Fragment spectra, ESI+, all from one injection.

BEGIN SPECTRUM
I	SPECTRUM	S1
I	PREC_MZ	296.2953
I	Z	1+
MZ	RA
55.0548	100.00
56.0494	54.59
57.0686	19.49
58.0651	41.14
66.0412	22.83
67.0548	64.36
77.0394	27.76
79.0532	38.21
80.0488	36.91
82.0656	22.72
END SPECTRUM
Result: Ion C19H38NO+, likely [M+H]+ of C19H37NO; structure open. It comes off at 1.3 min.
Assigned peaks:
m/z 82.0656 C5H8N+
m/z 80.0488 C5H6N+
m/z 77.0394 C6H5+
m/z 67.0548 C5H7+
m/z 58.0651 C3H8N+
m/z 56.0494 C3H6N+
m/z 55.0548 C4H7+

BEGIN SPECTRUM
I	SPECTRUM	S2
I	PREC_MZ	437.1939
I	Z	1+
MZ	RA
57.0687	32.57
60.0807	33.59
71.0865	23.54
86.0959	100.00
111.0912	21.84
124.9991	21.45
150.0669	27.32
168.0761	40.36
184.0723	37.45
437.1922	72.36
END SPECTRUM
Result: Fragments with one fitting formula: 168.0761 C7H10N3O2+, 111.0912 C6H11N2+, 86.0959 C5H12N+, 60.0807 C3H10N+. It comes off at 1.3 min.

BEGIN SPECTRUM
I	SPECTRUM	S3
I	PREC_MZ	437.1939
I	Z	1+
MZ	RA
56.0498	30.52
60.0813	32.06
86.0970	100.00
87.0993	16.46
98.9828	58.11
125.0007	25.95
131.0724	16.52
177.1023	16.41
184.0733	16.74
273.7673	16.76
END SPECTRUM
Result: Fragments with one fitting formula: 86.0970 C5H12N+, 60.0813 C3H10N+, 56.0498 C3H6N+. It comes off at 1.4 min.

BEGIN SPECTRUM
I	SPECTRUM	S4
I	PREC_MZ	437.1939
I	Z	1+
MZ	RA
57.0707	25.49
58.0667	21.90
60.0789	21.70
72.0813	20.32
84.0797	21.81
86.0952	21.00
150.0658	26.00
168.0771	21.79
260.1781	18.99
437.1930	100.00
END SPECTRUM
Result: Fragments with one fitting formula: 72.0813 C4H10N+. It comes off at 1.4 min.

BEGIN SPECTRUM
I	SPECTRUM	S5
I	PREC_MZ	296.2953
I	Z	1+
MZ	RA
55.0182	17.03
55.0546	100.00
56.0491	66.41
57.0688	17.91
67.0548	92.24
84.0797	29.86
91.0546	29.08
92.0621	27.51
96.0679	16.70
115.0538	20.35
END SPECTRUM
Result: Ion C19H38NO+, likely [M+H]+ of C19H37NO; structure open. It comes off at 1.4 min.
Assigned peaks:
m/z 92.0621 C7H8+•
m/z 91.0546 C7H7+
m/z 67.0548 C5H7+
m/z 56.0491 C3H6N+
m/z 55.0546 C4H7+
m/z 55.0182 C3H3O+

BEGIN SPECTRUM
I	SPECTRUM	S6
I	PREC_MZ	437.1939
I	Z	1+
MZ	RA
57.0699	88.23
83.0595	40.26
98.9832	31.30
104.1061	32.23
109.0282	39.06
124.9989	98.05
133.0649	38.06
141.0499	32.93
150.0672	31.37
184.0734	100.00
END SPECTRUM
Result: Fragments with one fitting formula: 109.0282 C6H5O2+, 57.0699 C4H9+. It comes off at 1.4 min.

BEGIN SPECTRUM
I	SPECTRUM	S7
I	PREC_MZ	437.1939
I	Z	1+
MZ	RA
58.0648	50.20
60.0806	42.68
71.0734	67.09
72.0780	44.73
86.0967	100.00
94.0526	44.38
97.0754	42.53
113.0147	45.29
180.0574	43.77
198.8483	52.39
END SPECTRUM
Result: Fragments with one fitting formula: 97.0754 C5H9N2+, 86.0967 C5H12N+, 60.0806 C3H10N+, 58.0648 C3H8N+. It comes off at 1.4 min.

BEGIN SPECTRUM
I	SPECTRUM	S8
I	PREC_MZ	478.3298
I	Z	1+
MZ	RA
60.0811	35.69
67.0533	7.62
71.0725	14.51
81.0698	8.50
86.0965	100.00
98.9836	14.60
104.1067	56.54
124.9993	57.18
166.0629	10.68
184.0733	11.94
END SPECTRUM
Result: Ion C24H49NO6P+, likely [M+H]+ of C24H48NO6P; structure open. Likely class: Glycerophospholipids. It comes off at 1.5 min.
Assigned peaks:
m/z 166.0629 C5H13NO3P+
m/z 124.9993 C2H6O4P+
m/z 104.1067 C5H14NO+
m/z 98.9836 H4O4P+
m/z 86.0965 C5H12N+
m/z 81.0698 C6H9+
m/z 67.0533 C5H7+
m/z 60.0811 C3H10N+

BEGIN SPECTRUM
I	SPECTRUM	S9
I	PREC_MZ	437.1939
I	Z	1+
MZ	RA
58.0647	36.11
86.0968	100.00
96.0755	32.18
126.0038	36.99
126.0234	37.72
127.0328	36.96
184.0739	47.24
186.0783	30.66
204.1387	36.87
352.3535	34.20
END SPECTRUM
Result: Fragments with one fitting formula: 86.0968 C5H12N+, 58.0647 C3H8N+. It comes off at 1.5 min.

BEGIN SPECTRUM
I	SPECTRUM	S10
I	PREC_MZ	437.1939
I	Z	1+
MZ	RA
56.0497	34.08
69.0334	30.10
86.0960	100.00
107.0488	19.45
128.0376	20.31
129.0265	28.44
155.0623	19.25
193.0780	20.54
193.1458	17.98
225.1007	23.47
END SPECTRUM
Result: Fragments with one fitting formula: 86.0960 C5H12N+, 69.0334 C4H5O+, 56.0497 C3H6N+. It comes off at 1.5 min.

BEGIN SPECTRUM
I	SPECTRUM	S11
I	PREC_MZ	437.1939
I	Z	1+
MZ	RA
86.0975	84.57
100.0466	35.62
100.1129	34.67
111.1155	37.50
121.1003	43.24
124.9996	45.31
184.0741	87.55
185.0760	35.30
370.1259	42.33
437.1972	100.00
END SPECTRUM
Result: No confident match or formula. It comes off at 1.6 min.

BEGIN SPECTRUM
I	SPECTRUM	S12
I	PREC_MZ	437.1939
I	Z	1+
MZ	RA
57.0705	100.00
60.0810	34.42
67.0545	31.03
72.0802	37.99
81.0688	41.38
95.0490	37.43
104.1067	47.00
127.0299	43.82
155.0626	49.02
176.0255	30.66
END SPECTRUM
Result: Tentative composition C24H30NaO6+. A better scan would help confirm this. Much of the strong signal is not assigned to this ion. It comes off at 1.6 min.

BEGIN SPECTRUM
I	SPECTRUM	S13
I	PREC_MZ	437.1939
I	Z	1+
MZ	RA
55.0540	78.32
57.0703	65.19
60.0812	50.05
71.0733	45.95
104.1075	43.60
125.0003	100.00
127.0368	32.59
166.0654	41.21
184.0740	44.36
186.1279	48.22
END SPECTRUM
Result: Fragments with one fitting formula: 104.1075 C5H14NO+, 60.0812 C3H10N+, 57.0703 C4H9+, 55.0540 C4H7+. It comes off at 1.6 min.

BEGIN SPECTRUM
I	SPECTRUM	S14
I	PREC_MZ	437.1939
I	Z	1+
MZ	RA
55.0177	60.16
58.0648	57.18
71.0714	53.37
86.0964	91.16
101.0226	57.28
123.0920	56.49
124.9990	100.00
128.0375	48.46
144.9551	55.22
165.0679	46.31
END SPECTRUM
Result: Fragments with one fitting formula: 123.0920 C7H11N2+, 101.0226 C4H5O3+, 86.0964 C5H12N+, 58.0648 C3H8N+, 55.0177 C3H3O+. It comes off at 1.6 min.

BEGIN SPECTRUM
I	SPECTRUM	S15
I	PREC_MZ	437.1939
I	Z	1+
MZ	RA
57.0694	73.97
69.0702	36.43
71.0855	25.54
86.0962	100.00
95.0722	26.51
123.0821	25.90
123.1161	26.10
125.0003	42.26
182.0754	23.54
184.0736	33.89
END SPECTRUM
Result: Fragments with one fitting formula: 86.0962 C5H12N+, 71.0855 C5H11+, 69.0702 C5H9+, 57.0694 C4H9+. It comes off at 1.6 min.

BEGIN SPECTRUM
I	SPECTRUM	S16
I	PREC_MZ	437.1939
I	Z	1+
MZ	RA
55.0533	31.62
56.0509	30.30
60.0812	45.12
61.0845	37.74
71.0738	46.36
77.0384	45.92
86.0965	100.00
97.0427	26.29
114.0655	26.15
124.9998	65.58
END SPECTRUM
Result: Fragments with one fitting formula: 114.0655 C4H8N3O+, 86.0965 C5H12N+, 77.0384 C6H5+, 60.0812 C3H10N+. It comes off at 1.6 min.

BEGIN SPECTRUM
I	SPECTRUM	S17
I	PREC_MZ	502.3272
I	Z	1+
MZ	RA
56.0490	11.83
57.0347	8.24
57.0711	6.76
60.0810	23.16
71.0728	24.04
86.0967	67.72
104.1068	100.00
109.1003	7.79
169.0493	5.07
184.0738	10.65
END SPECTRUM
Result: Ion C24H50NNaO6P+, likely [M+Na]+ of C24H50NO6P; structure open. Likely class: Glycerophospholipids. It comes off at 1.6 min.
Assigned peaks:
m/z 109.1003 C8H13+
m/z 104.1068 C5H14NO+
m/z 86.0967 C5H12N+
m/z 60.0810 C3H10N+
m/z 56.0490 C3H6N+

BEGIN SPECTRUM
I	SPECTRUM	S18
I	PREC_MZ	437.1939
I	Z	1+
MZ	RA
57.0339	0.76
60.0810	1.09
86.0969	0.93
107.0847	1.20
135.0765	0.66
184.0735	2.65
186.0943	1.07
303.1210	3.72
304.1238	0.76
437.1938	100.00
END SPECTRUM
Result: Fragments with one fitting formula: 86.0969 C5H12N+, 60.0810 C3H10N+, 57.0339 C3H5O+. It comes off at 1.6 min.

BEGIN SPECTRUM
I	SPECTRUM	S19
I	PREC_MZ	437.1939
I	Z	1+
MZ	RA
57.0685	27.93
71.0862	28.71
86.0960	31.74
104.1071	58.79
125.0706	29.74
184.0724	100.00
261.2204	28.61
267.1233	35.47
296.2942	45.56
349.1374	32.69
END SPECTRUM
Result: Fragments with one fitting formula: 104.1071 C5H14NO+, 86.0960 C5H12N+, 71.0862 C5H11+. It comes off at 1.6 min.

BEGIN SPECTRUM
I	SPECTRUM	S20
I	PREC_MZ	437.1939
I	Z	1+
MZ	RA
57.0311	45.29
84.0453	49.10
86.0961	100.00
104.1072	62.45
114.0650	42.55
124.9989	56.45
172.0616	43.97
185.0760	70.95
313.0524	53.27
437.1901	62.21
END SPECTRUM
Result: Fragments with one fitting formula: 172.0616 C8H6N5+, 104.1072 C5H14NO+, 86.0961 C5H12N+. It comes off at 1.7 min.

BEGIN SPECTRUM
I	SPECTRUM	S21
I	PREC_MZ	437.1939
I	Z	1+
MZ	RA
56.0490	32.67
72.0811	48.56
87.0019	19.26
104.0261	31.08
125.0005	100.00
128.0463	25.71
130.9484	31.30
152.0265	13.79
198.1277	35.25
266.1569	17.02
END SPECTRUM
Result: Tentative composition C24H30NaO6+. A better scan would help confirm this. Much of the strong signal is not assigned to this ion. It comes off at 1.7 min.

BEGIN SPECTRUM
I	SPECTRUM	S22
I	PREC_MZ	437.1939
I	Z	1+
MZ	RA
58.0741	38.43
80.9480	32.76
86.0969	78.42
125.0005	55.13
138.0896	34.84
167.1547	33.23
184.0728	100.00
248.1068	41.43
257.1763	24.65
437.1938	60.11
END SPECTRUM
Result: Fragments with one fitting formula: 167.1547 C10H19N2+, 86.0969 C5H12N+. It comes off at 1.7 min.

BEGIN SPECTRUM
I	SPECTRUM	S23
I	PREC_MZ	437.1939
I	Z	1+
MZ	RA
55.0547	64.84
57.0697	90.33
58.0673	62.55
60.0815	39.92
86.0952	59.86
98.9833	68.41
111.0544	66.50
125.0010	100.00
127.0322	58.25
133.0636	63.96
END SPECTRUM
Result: Fragments with one fitting formula: 60.0815 C3H10N+, 57.0697 C4H9+, 55.0547 C4H7+. It comes off at 1.7 min.

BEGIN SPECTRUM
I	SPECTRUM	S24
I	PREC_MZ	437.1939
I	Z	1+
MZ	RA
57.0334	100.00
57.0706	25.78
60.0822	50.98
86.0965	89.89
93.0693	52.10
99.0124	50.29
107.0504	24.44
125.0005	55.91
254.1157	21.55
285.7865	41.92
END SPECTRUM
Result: Fragments with one fitting formula: 93.0693 C7H9+, 86.0965 C5H12N+, 57.0334 C3H5O+. It comes off at 1.7 min.

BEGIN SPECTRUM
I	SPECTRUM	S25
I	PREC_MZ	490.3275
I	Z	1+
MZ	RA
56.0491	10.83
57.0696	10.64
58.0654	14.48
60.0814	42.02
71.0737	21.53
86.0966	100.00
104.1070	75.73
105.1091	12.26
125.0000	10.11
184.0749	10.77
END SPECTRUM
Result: Probably LPC O-15:0, C23H50NO6P, as [M+Na]+. It comes off at 1.7 min.
Assigned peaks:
m/z 104.1070 C5H14NO+
m/z 86.0966 C5H12N+
m/z 60.0814 C3H10N+
m/z 58.0654 C3H8N+
m/z 57.0696 C4H9+
m/z 56.0491 C3H6N+

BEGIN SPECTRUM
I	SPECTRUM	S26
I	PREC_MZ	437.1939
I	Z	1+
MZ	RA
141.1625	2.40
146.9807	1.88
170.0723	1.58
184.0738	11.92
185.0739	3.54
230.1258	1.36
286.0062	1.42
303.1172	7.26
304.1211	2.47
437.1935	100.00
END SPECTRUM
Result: Unknown. It comes off at 1.7 min.

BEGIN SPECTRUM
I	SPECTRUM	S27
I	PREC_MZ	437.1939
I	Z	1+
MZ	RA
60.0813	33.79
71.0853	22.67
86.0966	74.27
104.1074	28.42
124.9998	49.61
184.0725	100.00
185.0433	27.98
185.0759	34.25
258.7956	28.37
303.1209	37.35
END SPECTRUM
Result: Fragments with one fitting formula: 104.1074 C5H14NO+, 86.0966 C5H12N+, 71.0853 C5H11+, 60.0813 C3H10N+. It comes off at 1.7 min.

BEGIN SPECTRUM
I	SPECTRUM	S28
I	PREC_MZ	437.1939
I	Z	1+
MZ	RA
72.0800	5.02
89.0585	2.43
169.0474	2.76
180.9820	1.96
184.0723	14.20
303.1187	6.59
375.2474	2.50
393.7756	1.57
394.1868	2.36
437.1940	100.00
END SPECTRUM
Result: Precursor loses HNCO to 394.1868. Fragments with one fitting formula: 72.0800 C4H10N+. It comes off at 1.7 min.

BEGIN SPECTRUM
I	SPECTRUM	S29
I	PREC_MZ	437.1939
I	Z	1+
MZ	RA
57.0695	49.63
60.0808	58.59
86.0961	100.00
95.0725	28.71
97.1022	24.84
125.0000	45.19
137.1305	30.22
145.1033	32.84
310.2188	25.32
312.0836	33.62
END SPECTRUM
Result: Fragments with one fitting formula: 86.0961 C5H12N+, 60.0808 C3H10N+, 57.0695 C4H9+. It comes off at 1.7 min.

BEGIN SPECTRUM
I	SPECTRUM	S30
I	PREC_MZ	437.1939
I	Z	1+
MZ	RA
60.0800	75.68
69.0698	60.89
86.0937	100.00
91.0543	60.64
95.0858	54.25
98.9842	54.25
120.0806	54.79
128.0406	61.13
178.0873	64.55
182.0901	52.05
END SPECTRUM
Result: Fragments with one fitting formula: 120.0806 C8H10N+, 95.0858 C7H11+, 91.0543 C7H7+, 69.0698 C5H9+. It comes off at 1.7 min.

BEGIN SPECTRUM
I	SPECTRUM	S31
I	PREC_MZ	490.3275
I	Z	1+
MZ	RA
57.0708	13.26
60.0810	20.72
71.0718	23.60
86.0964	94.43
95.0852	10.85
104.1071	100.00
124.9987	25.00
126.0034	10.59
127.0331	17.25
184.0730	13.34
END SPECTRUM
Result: Probably LPC O-15:0, C23H50NO6P, as [M+Na]+. It comes off at 1.8 min.
Assigned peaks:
m/z 104.1071 C5H14NO+
m/z 95.0852 C7H11+
m/z 86.0964 C5H12N+
m/z 60.0810 C3H10N+
m/z 57.0708 C4H9+

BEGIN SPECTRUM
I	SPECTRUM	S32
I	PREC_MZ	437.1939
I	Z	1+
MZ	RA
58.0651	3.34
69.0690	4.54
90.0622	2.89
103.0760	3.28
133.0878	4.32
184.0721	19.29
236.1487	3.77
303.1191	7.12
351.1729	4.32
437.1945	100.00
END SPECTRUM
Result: Fragments with one fitting formula: 103.0760 C5H11O2+, 58.0651 C3H8N+. It comes off at 1.8 min.

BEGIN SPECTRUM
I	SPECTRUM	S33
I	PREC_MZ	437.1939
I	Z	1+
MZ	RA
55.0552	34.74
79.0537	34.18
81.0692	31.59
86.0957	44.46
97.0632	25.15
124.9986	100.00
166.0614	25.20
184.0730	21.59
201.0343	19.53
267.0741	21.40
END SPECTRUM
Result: Fragments with one fitting formula: 86.0957 C5H12N+, 81.0692 C6H9+, 79.0537 C6H7+. It comes off at 1.8 min.

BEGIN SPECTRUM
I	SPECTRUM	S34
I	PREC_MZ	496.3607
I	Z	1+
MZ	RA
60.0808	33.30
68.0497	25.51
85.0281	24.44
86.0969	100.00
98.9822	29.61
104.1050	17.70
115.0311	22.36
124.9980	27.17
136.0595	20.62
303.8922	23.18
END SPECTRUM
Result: Tentative composition C26H51NNaO6+. This ion alone may not settle the call. It comes off at 1.8 min.
Assigned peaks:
m/z 136.0595 C4H10NO4+
m/z 86.0969 C5H12N+
m/z 85.0281 C4H5O2+
m/z 68.0497 C4H6N+
m/z 60.0808 C3H10N+

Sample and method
Species: Tunicata
Mass spectrometer: 6545 Q-TOF LC/MS
Preparation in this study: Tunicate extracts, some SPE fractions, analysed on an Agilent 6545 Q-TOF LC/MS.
Method: Agilent 6545 Q-TOF LC/MS
Material: tunicate
Project: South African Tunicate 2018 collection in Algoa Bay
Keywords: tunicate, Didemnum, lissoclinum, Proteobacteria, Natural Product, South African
